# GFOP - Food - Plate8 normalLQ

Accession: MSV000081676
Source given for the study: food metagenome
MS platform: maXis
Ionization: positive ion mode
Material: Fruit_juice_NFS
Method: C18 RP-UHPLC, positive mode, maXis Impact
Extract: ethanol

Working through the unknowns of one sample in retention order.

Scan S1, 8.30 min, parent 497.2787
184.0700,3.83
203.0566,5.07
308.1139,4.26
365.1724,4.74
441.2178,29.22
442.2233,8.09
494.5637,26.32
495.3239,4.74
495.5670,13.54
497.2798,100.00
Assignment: Ion formula C28H43NaO4P+; adduct and structure open. This ion alone may not settle the call.

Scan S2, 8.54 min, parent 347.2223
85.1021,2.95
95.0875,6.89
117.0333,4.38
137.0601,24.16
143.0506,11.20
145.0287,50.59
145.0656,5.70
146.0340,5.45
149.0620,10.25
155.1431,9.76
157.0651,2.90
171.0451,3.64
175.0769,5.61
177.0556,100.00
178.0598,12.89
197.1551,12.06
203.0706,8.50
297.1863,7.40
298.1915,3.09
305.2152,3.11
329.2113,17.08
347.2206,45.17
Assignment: [M+H]+ of C21H30O4, probably CCCCCCCCCC(=O)C=C(O)C=Cc1ccc(O)c(OC)c1. Confidence 0.75.
Candidates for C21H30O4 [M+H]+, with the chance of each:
CCCCCCCCCC(=O)C=C(O)C=Cc1ccc(O)c(OC)c1, p=0.75
something else, p=0.25
Fragment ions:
347.2206 = precursor
329.2113 = C21H29O3+ (H2O lost)
297.1863 = C20H25O2+ (CH6O2 lost)
203.0706 = C12H11O3+
197.1551 = C12H21O2+ (*C(O)=CC(=O)CCCCCCCCC)
177.0556 = C10H9O3+
175.0769 = C11H11O2+
155.1431 = C10H19O+ (*C(=O)CCCCCCCCC)
145.0656 = C10H9O+
145.0287 = C9H5O2+
143.0506 = C10H7O+
137.0601 = C8H9O2+
117.0333 = C8H5O+

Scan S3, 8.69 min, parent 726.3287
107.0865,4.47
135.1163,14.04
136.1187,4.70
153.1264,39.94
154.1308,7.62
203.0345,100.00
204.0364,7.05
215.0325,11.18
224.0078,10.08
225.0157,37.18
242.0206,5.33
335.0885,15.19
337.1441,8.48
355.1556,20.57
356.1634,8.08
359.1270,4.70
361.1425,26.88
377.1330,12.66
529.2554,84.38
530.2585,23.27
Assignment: Ion C42H48NO10+, likely [M+NH4]+ of C42H44O10; structure open. Confidence 0.76.
Candidates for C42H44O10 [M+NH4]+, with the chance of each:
CC(=CCOc1c2c(cc3occc13)OC1(C=C2)OC(CCC(C)=CCOc2c3ccoc3cc3oc(=O)ccc23)C(C)(C)O1)CCC1OC1(C)C, p=0.29
C=C(C)C(CCC(C)=CCOc1c2ccoc2cc2oc(=O)ccc12)OC(C)(C)C(O)CCC(C)=CCOc1c2ccoc2cc2oc(=O)ccc12, p=0.22
CC(=CCOC1=CC2(Oc3cc4occc4cc31)OC(CCC(C)=CCOc1c3ccoc3cc3oc(=O)ccc13)C(C)(C)O2)CCC1OC1(C)C, p=0.16
something else, p=0.33
Fragment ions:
529.2554 = C40H33O+
377.1330 = C30H17+
355.1556 = C21H23O5+
337.1441 = C21H21O4+
203.0345 = C11H7O4+
107.0865 = C8H11+

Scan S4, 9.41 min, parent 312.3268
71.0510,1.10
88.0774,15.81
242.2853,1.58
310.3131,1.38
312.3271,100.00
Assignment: Ion formula C20H42NO+; adduct and structure open. A better scan would help confirm this.

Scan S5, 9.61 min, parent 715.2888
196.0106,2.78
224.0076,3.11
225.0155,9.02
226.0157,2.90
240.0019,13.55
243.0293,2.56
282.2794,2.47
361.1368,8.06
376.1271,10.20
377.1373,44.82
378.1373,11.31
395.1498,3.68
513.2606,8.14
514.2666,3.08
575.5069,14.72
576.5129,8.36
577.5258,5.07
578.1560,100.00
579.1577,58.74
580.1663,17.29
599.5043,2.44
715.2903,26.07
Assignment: Tentative composition C42H44NaO9+. This ion alone may not settle the call. Confidence 0.72.
Fragment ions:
715.2903 = precursor
578.1560 = C32H27NaO9+•
377.1373 = C21H22NaO5+
376.1271 = C30H16+•
225.0155 = C11H6NaO4+

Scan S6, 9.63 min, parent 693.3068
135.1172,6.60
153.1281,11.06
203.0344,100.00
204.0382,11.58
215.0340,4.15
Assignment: Tentative composition C42H45O9+. Confidence 0.73.
Candidates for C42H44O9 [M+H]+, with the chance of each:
CC(C)=CCCC(C)=CCOc1c2c(cc3occc13)OC1(C=C2)OC(CCC(C)=CCOc2c3ccoc3cc3oc(=O)ccc23)C(C)(C)O1, p=0.27
C=C(C)C(CCC(C)=CCOc1c2ccoc2cc2oc(=O)ccc12)OC(C)(C)CCCC(C)=CCOc1c2ccoc2cc2oc(=O)ccc12 (in silico), p=0.06
CC(C)=CC(CC(C)=CCOc1c2ccoc2cc2oc(=O)ccc12)OC(C)(C)CCCC(C)=CCOc1c2ccoc2cc2oc(=O)ccc12 (in silico), p=0.03
something else, p=0.64
Fragment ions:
215.0340 = C12H7O4+
203.0344 = C11H7O4+
153.1281 = C10H17O+
135.1172 = C10H15+

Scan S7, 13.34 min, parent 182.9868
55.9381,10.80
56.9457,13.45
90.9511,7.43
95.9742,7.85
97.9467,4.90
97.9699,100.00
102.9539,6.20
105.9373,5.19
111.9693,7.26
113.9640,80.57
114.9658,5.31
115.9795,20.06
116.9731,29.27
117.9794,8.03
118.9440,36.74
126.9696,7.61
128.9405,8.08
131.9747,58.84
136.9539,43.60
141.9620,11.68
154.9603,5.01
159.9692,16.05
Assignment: Likely inorganic or metal-containing ion. Confidence 0.80.
